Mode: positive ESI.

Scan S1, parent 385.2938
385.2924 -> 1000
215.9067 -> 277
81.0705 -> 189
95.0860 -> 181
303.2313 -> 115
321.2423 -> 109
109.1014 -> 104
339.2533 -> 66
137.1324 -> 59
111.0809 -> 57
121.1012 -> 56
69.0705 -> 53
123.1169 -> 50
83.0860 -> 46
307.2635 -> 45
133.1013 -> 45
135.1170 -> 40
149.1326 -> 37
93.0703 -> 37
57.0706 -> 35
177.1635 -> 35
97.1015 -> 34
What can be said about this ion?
Neutral losses: C2H6O to 339.2533. By mass alone: 149.1326 C11H17+, 137.1324 C10H17+, 135.1170 C10H15+, 133.1013 C10H13+, 123.1169 C9H15+, 121.1012 C9H13+, 111.0809 C7H11O+, 109.1014 C8H13+, 97.1015 C7H13+, 95.0860 C7H11+, 93.0703 C7H9+, 83.0860 C6H11+, 81.0705 C6H9+. Elutes at 11.0 min.

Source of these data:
Source given for the study: environmental samples
Extract: PPL solid-phase extraction
Method: laboratory 8
Material: algae extract 15% in marine DOM
Study: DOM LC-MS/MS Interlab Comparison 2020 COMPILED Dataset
